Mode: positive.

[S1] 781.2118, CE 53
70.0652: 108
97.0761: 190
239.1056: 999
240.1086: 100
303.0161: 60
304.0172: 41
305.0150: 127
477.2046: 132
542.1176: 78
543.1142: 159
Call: Fragments with one fitting formula: 97.0761 C5H9N2+, 70.0652 C4H8N+. The spectrum may be mixed. Elutes at 10.5 min.

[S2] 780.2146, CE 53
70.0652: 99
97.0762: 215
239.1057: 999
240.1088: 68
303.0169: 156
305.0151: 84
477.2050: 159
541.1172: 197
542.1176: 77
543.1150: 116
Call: Fragments with one fitting formula: 97.0762 C5H9N2+, 70.0652 C4H8N+. The spectrum may be mixed. Elutes at 10.6 min.

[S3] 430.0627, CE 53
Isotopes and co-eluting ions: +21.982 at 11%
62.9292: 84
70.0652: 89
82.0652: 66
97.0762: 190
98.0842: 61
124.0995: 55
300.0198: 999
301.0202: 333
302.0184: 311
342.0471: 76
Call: Fragments with one fitting formula: 97.0762 C5H9N2+, 82.0652 C5H8N+, 70.0652 C4H8N+. Elutes at 10.5 min.

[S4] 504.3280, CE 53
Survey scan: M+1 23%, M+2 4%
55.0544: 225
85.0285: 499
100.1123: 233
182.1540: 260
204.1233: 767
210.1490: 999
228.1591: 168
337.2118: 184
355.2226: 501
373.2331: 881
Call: Fragments with one fitting formula: 100.1123 C6H14N+, 85.0285 C4H5O2+, 55.0544 C4H7+. Ranked ion formulas (unconfirmed): C24H46N3O8+ (78% of fragment height). Elutes at 10.3 min.

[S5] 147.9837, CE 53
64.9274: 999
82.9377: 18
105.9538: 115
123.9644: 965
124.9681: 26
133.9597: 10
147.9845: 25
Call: Likely inorganic or metal-containing ion. Elutes at 10.6 min.

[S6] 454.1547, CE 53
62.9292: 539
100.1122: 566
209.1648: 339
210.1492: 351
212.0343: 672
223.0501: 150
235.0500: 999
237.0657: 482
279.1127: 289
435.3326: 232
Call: Fragments with one fitting formula: 100.1122 C6H14N+. The spectrum may be mixed. Elutes at 10.3 min.

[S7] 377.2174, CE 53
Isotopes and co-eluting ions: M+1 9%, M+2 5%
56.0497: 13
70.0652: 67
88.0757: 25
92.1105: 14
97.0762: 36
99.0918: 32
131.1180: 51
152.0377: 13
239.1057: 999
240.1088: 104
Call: Fragments with one fitting formula: 131.1180 C6H15N2O+, 70.0652 C4H8N+. Elutes at 10.7 min.

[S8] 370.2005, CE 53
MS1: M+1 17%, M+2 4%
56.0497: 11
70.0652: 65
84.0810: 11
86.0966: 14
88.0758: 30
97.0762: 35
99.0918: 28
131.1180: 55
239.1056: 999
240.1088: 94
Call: Fragments with one fitting formula: 131.1180 C6H15N2O+, 70.0652 C4H8N+. Ranked ion formulas (unconfirmed): C16H29N5O3P+ (100% of fragment height). Elutes at 10.7 min.

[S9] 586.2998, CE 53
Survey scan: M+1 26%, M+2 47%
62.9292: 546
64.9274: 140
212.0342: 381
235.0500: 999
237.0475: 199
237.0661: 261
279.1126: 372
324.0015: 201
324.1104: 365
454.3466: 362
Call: No annotation. Elutes at 10.3 min.

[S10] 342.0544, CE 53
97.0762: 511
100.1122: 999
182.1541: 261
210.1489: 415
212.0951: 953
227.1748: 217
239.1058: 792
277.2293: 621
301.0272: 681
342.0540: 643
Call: Fragments with one fitting formula: 100.1122 C6H14N+, 97.0762 C5H9N2+. The spectrum may be mixed. Elutes at 10.6 min.

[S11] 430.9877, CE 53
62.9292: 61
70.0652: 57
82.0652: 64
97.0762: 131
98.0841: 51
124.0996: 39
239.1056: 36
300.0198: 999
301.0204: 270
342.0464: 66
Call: Fragments with one fitting formula: 97.0762 C5H9N2+, 82.0652 C5H8N+, 70.0652 C4H8N+. The spectrum may be mixed. Elutes at 10.7 min.

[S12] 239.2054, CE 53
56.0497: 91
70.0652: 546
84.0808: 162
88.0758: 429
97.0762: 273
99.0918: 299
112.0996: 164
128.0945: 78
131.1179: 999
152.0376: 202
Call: Unknown. The spectrum may be mixed. Elutes at 10.6 min.

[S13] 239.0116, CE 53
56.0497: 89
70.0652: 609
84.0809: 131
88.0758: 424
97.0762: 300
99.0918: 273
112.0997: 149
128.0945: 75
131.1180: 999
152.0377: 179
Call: No confident match or formula. The spectrum may be mixed. Elutes at 10.6 min.

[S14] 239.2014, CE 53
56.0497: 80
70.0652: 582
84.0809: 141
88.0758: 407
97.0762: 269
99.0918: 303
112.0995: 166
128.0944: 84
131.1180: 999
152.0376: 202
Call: Not annotated. The spectrum may be mixed. Elutes at 10.4 min.

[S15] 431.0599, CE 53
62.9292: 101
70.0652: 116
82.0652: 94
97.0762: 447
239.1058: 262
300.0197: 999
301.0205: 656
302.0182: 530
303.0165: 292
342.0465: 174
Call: Precursor loses C5H7NO3 to 302.0182. Fragments with one fitting formula: 97.0762 C5H9N2+, 82.0652 C5H8N+, 70.0652 C4H8N+. The spectrum may be mixed. Elutes at 10.5 min.

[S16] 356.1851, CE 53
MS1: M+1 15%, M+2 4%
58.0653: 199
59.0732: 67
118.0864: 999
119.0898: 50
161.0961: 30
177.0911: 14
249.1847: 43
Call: Ranked ion formulas (unconfirmed): C21H26NO4+ (91% of fragment height); C13H30N3O6S+ (82% of fragment height). Under C21H26NO4+: fragment formulas: 118.0864 C5H12NO2+, 58.0653 C3H8N+. Elutes at 10.6 min.

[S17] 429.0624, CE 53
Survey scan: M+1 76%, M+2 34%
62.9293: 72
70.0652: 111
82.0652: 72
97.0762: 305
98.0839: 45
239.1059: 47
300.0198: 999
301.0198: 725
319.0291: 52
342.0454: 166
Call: Precursor loses C5H7NO3 to 300.0198. Fragments with one fitting formula: 97.0762 C5H9N2+, 82.0652 C5H8N+, 70.0652 C4H8N+. Elutes at 10.5 min.

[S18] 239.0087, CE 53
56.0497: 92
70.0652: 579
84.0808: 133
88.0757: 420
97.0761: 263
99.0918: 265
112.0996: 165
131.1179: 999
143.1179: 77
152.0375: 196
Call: No confident match or formula. The spectrum may be mixed. Elutes at 10.6 min.

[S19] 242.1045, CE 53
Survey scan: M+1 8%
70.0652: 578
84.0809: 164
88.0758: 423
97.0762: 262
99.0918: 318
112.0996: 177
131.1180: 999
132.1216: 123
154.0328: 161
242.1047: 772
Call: Fragments with one fitting formula: 99.0918 C5H11N2+, 97.0762 C5H9N2+, 88.0758 C4H10NO+, 84.0809 C5H10N+, 70.0652 C4H8N+. Elutes at 10.6 min.

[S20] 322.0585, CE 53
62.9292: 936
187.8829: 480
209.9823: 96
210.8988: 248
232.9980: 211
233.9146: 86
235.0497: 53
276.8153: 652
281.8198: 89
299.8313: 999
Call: Likely inorganic or metal-containing ion. The spectrum may be mixed. Elutes at 10.3 min.

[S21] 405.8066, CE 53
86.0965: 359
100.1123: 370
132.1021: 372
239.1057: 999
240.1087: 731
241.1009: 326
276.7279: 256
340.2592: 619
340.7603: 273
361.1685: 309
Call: Fragments with one fitting formula: 132.1021 C6H14NO2+, 100.1123 C6H14N+, 86.0965 C5H12N+. The spectrum may be mixed. Elutes at 10.4 min.

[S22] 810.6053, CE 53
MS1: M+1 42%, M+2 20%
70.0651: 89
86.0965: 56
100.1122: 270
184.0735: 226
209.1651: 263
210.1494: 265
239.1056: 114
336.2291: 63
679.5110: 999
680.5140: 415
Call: Fragments with one fitting formula: 100.1122 C6H14N+, 86.0965 C5H12N+, 70.0651 C4H8N+. Elutes at 10.3 min.

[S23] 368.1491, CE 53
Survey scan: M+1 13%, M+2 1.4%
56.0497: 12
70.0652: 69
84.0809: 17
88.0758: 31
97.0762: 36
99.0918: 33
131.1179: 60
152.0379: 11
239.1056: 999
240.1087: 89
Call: Precursor loses C5H7NO3 to 239.1056. Fragments with one fitting formula: 131.1179 C6H15N2O+, 70.0652 C4H8N+. Ranked ion formulas (unconfirmed): C13H26N3O7S+ (100% of fragment height). Elutes at 10.5 min.

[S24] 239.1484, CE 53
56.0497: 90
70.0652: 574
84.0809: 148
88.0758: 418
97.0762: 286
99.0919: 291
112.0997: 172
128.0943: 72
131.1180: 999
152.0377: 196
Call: Fragments with one fitting formula: 131.1180 C6H15N2O+, 99.0919 C5H11N2+, 97.0762 C5H9N2+, 88.0758 C4H10NO+, 84.0809 C5H10N+, 70.0652 C4H8N+, 56.0497 C3H6N+. The spectrum may be mixed. Elutes at 10.6 min.

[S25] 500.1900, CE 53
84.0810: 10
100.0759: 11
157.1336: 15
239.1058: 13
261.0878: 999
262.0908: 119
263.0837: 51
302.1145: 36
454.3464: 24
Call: Ion formula probably C16H36N4NaO8S2+. The selected precursor is its M+1 isotope peak. Elutes at 10.6 min.

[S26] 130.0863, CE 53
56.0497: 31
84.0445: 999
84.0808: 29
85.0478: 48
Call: [M+H]+ of C6H11NO2; best candidate, uncertain: Pipecolic acid, O=C(O)C1CCCCN1. Likely class: Carboxylic acids and derivatives. The spectrum may be mixed. Elutes at 10.6 min.
Candidates for C6H11NO2 [M+H]+, with the chance of each: Pipecolic acid, O=C(O)C1CCCCN1, p=65%; something else, p=35%
Fragment ions: m/z 84.0445 C4H6NO+ loss of C2H6O

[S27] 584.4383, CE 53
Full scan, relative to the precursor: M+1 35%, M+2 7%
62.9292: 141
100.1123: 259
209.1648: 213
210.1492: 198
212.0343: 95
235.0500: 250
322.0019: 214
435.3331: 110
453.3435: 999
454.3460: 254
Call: Fragments with one fitting formula: 100.1123 C6H14N+. Elutes at 10.3 min.

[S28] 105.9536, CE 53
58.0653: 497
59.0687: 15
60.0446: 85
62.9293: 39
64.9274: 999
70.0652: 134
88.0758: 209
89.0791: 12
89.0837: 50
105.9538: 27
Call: No confident match or formula. Elutes at 10.6 min.

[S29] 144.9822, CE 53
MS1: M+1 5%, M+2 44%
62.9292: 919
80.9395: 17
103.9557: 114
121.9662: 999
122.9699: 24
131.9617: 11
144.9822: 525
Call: Likely inorganic or metal-containing ion. Elutes at 10.7 min.

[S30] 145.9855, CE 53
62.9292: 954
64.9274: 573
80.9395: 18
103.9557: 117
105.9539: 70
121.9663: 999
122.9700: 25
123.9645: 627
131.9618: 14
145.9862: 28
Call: Likely inorganic or metal-containing ion. Elutes at 10.7 min.

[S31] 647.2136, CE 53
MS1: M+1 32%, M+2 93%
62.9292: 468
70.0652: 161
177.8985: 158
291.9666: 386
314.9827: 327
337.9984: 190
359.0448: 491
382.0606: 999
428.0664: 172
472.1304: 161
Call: Fragments with one fitting formula: 70.0652 C4H8N+. Elutes at 10.3 min.

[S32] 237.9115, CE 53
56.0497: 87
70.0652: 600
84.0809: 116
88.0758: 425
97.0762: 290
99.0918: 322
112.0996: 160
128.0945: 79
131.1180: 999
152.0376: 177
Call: Unknown. Elutes at 10.5 min.

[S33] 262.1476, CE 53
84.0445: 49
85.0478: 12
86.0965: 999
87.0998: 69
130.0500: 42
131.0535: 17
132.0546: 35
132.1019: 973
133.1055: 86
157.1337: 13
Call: Ion C11H21N2O5+, likely [M+H]+ of C11H20N2O5; structure open. Likely class: Carboxylic acids and derivatives. The selected precursor is its M+1 isotope peak. Elutes at 10.4 min.

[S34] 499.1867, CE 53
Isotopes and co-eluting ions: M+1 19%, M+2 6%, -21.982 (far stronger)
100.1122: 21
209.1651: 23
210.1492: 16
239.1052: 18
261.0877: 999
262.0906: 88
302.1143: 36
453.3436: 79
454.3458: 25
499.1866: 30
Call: Ion formula probably C16H36N4NaO8S2+. Elutes at 10.6 min.

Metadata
Instrument: Thermo Q Exactive Orbitrap
Method: MS/MS positive mode
Run type: pooled QC
This injection: chromatography: HILIC; SeQuant ZIC-pHILIC (150 x 4.2 mm, 5 um); material: Cultured cells
Title: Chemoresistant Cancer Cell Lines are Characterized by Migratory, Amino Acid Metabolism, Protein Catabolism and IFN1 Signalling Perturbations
